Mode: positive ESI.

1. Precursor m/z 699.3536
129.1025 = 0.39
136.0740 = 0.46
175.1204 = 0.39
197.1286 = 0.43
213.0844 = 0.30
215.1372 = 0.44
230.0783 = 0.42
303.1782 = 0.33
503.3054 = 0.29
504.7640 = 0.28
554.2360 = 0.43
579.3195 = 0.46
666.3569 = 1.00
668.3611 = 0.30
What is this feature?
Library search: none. No confident formula. It comes off at 5.0 min.

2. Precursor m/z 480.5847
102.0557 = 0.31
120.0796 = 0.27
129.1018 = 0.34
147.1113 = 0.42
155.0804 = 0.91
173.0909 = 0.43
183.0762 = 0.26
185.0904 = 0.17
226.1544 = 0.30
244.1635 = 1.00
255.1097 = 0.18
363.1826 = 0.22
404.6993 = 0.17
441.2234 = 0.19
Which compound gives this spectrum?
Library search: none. No confident formula. Fragments with one fitting formula: 147.1113 C6H15N2O2+, 102.0557 C4H8NO2+. It comes off at 3.2 min.

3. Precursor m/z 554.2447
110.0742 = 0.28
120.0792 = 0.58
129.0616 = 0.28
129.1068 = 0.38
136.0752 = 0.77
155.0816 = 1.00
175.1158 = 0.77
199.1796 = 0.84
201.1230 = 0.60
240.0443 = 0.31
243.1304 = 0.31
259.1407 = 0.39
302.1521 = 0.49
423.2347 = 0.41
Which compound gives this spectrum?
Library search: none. No confident formula. It comes off at 4.4 min.

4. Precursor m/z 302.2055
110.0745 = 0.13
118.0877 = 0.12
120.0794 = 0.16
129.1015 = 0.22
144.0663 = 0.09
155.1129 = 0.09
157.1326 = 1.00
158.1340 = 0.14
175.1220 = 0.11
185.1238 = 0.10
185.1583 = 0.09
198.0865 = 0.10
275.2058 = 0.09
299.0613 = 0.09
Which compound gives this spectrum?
Best ion formula, uncertain: C14H28N3O4+. Estimated probability 0.60. It comes off at 2.6 min.
Fragment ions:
- 157.1326 C8H17N2O+
- 175.1220 C11H15N2+
Structure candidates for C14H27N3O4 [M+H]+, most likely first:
- Ala-Leu-Val, CC(C)CC(NC(=O)C(C)N)C(=O)NC(C(=O)O)C(C)C: 15%
- Leu-Ala-Val, CC(C)CC(N)C(=O)NC(C)C(=O)NC(C(=O)O)C(C)C: 6%
- Ala-Ile-Val, CCC(C)C(NC(=O)C(C)N)C(=O)NC(C(=O)O)C(C)C: 6%
- something else: 73%

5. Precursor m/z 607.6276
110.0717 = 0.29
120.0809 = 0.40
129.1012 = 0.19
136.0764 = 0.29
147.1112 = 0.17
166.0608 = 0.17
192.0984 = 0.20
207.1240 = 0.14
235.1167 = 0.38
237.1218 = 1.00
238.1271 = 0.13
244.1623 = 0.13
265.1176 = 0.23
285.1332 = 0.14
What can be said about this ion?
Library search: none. No confident formula. Fragments with one fitting formula: 147.1112 C6H15N2O2+. It comes off at 3.9 min.

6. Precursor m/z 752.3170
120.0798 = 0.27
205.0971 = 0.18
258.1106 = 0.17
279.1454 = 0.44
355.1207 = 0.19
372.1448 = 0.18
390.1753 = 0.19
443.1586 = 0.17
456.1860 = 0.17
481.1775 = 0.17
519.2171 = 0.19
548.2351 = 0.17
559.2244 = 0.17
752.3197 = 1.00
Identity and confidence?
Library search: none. No confident formula. It comes off at 1.0 min.

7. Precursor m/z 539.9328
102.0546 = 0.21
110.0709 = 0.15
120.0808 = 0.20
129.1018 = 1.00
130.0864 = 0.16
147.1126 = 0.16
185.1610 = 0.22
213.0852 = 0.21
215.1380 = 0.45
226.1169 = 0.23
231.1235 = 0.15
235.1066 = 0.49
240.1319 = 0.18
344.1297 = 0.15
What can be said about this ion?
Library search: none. No confident formula. Fragments with one fitting formula: 130.0864 C6H12NO2+, 102.0546 C4H8NO2+. It comes off at 3.9 min.

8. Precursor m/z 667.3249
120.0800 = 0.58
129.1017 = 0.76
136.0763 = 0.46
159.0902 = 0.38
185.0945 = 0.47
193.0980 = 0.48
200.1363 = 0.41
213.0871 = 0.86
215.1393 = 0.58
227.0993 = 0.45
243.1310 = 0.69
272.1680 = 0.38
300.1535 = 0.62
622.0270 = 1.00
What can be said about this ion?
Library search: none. No confident formula. It comes off at 4.7 min.

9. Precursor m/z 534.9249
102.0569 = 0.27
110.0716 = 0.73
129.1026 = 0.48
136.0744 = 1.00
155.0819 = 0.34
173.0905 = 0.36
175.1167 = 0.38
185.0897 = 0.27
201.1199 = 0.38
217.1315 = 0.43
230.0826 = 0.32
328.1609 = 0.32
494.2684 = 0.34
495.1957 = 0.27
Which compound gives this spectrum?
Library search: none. No confident formula. It comes off at 3.6 min.

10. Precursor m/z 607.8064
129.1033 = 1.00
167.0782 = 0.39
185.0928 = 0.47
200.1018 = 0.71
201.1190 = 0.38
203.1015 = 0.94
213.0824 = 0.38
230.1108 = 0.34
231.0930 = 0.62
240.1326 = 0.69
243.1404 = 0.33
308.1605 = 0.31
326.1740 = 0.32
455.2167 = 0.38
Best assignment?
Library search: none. No confident formula. It comes off at 3.1 min.

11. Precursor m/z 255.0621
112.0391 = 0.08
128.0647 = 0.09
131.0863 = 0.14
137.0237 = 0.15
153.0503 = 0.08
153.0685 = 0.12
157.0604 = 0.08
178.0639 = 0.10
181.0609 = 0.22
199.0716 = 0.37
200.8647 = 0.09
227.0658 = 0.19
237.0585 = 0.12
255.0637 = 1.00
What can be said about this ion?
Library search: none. No confident formula. Losses from the precursor: CO to 227.0658, C2H2O3 to 181.0609. Fragments with one fitting formula: 112.0391 C5H6NO2+. It comes off at 4.8 min.

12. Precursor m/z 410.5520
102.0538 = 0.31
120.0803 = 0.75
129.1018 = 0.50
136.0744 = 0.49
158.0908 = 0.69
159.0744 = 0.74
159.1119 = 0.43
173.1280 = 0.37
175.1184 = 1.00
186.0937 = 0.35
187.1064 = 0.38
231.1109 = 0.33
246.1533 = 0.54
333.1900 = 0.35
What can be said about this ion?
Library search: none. No confident formula. Fragments with one fitting formula: 102.0538 C4H8NO2+. It comes off at 3.0 min.

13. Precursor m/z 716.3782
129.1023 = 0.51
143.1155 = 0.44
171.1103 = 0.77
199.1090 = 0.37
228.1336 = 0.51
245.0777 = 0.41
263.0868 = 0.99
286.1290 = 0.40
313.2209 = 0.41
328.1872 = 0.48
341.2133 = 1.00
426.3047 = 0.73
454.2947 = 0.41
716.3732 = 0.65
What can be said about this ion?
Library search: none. No confident formula. It comes off at 4.1 min.

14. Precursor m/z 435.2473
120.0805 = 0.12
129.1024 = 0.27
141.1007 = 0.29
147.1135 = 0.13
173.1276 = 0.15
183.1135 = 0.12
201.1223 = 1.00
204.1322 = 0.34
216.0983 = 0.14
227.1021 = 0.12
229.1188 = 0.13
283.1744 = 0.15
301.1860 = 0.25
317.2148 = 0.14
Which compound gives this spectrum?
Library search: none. No confident formula. It comes off at 3.9 min.

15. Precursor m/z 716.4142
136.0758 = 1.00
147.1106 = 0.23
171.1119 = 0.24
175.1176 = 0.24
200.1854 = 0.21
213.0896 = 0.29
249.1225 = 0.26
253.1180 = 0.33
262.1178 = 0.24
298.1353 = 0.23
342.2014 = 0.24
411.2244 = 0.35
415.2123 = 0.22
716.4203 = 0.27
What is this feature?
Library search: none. No confident formula. Fragments with one fitting formula: 136.0758 C8H10NO+. Often a marker: 136.0758 (tyrosine immonium); isomers are possible. It comes off at 4.4 min.

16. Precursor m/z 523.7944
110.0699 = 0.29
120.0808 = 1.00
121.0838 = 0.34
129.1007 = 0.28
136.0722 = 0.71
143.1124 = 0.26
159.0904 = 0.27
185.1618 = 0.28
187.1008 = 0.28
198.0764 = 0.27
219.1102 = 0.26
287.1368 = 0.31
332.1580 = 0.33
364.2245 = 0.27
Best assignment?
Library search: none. No confident formula. Fragments with one fitting formula: 159.0904 C10H11N2+. Often a marker: 159.0904 (tryptophan immonium); isomers are possible. It comes off at 4.4 min.

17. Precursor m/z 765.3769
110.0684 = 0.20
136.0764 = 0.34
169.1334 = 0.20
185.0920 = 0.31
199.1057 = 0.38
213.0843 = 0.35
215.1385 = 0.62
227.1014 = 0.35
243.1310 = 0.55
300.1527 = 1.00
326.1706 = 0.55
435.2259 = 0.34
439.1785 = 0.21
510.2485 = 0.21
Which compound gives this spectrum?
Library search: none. No confident formula. Fragments with one fitting formula: 169.1334 C9H17N2O+. It comes off at 4.9 min.

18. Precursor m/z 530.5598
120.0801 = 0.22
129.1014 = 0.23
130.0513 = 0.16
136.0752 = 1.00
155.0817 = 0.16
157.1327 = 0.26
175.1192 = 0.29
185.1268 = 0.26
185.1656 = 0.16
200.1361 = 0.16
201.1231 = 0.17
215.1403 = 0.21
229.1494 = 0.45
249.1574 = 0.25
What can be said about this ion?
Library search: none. No confident formula. It comes off at 3.5 min.

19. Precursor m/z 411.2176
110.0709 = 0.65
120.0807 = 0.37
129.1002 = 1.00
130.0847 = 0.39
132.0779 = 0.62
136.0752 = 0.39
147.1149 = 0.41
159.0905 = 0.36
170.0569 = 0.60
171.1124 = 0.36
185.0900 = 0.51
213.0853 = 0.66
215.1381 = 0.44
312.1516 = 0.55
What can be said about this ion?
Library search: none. No confident formula. Fragments with one fitting formula: 159.0905 C10H11N2+. Often a marker: 159.0905 (tryptophan immonium); isomers are possible. It comes off at 3.2 min.

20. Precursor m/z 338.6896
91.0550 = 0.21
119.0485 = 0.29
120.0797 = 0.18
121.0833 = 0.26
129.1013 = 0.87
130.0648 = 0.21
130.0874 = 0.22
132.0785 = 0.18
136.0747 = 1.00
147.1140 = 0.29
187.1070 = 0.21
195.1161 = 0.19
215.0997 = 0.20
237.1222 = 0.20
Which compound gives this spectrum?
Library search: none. No confident formula. Fragments with one fitting formula: 130.0648 C9H8N+. Often a marker: 130.0648 (indole methylene); isomers are possible. It comes off at 3.0 min.

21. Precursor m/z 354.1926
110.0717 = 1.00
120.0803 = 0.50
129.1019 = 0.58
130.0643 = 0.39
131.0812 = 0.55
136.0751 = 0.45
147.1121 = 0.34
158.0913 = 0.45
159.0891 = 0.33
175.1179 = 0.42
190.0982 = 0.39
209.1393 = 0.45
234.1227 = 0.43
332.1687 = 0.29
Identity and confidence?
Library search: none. No confident formula. Fragments with one fitting formula: 130.0643 C9H8N+. Often a marker: 130.0643 (indole methylene); isomers are possible. It comes off at 3.2 min.

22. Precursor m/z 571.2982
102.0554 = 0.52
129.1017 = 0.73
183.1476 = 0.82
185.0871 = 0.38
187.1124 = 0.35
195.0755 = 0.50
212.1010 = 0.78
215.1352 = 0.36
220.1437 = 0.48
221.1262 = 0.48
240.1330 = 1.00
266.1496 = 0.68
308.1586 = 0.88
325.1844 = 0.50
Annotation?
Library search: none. No confident formula. Fragments with one fitting formula: 102.0554 C4H8NO2+. It comes off at 3.1 min.

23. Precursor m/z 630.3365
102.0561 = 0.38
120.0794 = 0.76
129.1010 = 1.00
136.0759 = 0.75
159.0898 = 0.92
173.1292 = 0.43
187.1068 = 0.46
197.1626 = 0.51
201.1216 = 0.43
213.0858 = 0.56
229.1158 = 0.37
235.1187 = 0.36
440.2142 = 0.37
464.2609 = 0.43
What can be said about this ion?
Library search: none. No confident formula. Fragments with one fitting formula: 136.0759 C8H10NO+. Often a marker: 136.0759 (tyrosine immonium); isomers are possible. It comes off at 4.9 min.

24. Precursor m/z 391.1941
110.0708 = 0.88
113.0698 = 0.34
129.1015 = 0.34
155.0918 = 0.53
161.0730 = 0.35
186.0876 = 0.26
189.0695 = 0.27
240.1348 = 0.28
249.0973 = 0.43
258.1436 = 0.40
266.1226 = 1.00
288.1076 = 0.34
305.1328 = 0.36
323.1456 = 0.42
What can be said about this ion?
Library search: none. No confident formula. Fragments with one fitting formula: 113.0698 C5H9N2O+. It comes off at 2.8 min.

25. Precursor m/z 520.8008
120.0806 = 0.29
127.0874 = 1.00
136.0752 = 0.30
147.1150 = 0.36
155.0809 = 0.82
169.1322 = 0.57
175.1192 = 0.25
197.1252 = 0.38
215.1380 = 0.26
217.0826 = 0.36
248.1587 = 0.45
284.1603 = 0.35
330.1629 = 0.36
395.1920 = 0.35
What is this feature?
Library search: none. No confident formula. It comes off at 3.8 min.

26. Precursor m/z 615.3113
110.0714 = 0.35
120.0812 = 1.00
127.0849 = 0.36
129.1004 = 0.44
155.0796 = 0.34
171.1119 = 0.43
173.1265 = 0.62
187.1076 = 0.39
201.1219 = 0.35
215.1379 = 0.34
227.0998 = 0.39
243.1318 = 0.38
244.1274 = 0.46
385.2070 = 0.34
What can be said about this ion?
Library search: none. No confident formula. It comes off at 4.4 min.

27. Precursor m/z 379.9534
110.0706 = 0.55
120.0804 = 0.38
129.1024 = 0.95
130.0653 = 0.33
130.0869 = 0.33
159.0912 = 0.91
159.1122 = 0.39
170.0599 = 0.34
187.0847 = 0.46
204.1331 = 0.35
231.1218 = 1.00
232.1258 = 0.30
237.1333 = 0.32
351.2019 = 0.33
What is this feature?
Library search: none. No confident formula. Fragments with one fitting formula: 130.0653 C9H8N+. Often a marker: 130.0653 (indole methylene); isomers are possible. It comes off at 4.0 min.

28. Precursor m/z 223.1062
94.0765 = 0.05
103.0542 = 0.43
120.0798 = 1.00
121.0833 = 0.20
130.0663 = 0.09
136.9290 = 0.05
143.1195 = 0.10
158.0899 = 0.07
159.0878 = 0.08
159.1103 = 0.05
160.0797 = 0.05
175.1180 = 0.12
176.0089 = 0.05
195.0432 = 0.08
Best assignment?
C11H15N2O3+; most likely C11H14N2O3 as [M+H]+. No structure assigned. Class: Carboxylic acids and derivatives. Estimated probability 0.80. It comes off at 0.7 min.
Fragment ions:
- 103.0542 C8H7+

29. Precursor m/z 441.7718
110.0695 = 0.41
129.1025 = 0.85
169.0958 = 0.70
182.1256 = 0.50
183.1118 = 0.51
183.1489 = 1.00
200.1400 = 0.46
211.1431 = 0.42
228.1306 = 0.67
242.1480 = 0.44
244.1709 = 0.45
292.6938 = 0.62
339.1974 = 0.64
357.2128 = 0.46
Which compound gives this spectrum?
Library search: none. No confident formula. It comes off at 3.4 min.

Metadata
Sample origin: Mus musculus
MS platform: maXis
Preparation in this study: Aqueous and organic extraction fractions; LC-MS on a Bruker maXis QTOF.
Run details: extract: aqueous
Study: Mouse dataset
Tags: Mouse
Repository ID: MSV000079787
